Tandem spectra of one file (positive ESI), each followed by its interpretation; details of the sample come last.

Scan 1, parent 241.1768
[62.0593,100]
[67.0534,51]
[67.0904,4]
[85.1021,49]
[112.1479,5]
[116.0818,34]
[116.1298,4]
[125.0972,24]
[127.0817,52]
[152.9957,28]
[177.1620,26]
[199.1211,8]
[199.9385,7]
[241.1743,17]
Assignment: Neutral losses: CH2O2 + H2O to 177.1620. Eluted at 18.1 min.

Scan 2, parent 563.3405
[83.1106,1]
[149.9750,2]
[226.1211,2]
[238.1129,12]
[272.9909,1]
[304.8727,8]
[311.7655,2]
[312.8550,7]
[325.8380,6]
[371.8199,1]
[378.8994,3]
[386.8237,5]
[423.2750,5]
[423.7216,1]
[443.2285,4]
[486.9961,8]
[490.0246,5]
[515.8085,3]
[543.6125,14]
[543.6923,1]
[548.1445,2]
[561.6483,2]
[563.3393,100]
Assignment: Ion formula C26H52NaO11+; adduct and structure open. This ion alone may not settle the call. Eluted at 18.2 min.

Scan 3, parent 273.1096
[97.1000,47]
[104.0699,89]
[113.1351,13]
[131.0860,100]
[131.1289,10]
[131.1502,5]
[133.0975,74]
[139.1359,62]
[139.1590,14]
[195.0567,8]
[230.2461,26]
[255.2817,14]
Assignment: No confident match or formula. Eluted at 18.2 min.

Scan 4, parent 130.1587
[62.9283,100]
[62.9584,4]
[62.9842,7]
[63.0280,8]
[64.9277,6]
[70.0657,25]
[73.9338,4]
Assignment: Ion formula probably C8H20N+. Some main peaks are unassigned, so the spectrum may be mixed. Eluted at 18.2 min.

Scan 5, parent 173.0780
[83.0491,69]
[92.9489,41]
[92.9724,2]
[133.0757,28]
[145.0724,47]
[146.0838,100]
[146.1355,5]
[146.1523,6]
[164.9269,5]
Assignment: Unassigned. Eluted at 18.2 min.

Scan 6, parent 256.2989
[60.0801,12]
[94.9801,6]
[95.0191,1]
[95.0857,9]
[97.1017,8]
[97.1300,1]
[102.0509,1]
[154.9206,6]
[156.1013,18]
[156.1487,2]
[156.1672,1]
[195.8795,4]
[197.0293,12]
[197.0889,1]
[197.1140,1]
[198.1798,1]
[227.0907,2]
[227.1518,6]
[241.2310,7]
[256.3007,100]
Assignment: Unassigned. Eluted at 18.3 min.

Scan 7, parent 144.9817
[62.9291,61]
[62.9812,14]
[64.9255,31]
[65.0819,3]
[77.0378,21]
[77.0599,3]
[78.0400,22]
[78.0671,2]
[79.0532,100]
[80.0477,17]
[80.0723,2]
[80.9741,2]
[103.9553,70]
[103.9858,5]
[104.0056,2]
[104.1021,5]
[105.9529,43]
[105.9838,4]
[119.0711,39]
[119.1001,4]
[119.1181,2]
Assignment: Likely inorganic or metal-containing ion. Eluted at 18.3 min.

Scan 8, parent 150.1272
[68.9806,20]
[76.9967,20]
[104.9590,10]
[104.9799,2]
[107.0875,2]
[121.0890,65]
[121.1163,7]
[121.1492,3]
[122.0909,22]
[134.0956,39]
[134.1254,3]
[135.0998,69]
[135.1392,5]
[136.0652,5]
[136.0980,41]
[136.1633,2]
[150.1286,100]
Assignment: Ion formula probably C10H16N+. Eluted at 18.3 min.

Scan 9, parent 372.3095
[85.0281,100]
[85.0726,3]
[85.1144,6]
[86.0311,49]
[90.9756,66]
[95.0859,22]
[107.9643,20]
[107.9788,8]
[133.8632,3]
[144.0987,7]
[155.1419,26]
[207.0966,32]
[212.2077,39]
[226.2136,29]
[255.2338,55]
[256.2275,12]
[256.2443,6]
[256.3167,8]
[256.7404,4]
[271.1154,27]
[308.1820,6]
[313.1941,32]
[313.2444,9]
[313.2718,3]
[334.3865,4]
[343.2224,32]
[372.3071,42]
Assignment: Ion formula probably C21H42NO4+. Some main peaks are unassigned, so the spectrum may be mixed. Eluted at 18.3 min.

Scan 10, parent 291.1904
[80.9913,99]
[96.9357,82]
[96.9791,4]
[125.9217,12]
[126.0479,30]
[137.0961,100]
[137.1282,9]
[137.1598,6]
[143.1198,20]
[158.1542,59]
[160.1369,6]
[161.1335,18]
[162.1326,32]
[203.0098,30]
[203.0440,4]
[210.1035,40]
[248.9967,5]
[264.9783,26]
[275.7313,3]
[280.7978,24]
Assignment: Unknown. Eluted at 18.3 min.

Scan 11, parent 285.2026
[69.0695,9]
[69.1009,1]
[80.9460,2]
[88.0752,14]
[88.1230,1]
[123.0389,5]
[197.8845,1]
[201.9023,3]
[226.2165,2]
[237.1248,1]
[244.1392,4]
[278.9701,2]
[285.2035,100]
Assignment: No annotation. Eluted at 18.3 min.

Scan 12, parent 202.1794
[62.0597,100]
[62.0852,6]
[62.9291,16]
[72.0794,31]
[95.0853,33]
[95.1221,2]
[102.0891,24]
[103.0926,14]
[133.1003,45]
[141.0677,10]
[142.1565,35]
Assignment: Ion formula C11H24NO2+; adduct and structure open. Eluted at 18.4 min.

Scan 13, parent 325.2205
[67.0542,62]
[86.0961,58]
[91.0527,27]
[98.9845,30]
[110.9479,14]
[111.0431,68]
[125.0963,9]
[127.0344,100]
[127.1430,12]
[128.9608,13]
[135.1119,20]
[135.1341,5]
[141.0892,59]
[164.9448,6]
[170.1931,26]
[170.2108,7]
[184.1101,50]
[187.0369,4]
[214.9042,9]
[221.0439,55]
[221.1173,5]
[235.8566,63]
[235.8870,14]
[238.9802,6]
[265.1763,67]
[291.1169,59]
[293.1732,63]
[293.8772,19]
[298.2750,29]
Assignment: Unassigned. Eluted at 18.4 min.

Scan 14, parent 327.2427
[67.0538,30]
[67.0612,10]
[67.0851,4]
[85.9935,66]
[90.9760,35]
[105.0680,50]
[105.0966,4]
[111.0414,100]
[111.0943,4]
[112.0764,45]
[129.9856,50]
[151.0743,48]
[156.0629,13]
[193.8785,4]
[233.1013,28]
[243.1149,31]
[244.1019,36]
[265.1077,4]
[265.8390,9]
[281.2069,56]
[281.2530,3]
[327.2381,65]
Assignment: Unassigned. Eluted at 18.4 min.

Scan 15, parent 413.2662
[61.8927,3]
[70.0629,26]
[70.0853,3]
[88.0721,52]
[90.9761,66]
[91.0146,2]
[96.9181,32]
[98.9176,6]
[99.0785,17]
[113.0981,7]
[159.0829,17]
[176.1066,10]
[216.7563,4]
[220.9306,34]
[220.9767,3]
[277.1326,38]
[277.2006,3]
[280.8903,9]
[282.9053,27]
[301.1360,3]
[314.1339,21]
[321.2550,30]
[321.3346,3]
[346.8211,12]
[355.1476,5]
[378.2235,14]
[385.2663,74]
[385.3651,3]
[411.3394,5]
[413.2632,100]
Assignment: Ion formula probably C24H38NaO4+. This scan alone may not settle the call. Eluted at 18.4 min.

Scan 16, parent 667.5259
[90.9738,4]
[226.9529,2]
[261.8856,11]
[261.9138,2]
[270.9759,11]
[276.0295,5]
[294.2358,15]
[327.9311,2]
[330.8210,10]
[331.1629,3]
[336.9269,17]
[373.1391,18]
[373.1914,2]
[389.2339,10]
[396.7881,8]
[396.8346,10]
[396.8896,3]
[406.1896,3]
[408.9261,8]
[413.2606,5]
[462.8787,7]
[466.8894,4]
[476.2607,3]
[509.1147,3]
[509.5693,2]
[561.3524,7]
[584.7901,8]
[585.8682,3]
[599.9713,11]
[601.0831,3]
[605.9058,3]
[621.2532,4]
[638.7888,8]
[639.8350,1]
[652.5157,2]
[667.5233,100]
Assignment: Likely inorganic or metal-containing ion. Eluted at 18.4 min.

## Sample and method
Species: Homo sapiens
Instrument: 6540 Q-TOF LC/MS
Study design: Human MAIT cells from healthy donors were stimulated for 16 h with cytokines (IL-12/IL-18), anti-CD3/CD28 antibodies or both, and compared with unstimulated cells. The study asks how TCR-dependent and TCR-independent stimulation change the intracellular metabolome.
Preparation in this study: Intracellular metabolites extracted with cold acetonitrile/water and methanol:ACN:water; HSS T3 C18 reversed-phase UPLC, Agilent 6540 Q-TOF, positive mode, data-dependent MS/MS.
Sample: time: 16 h; treatment: IL-12/IL-18 plus anti-CD3/CD28; material: MAIT cells (CD161+ TCR Va7.2+), intracellular extract
Title: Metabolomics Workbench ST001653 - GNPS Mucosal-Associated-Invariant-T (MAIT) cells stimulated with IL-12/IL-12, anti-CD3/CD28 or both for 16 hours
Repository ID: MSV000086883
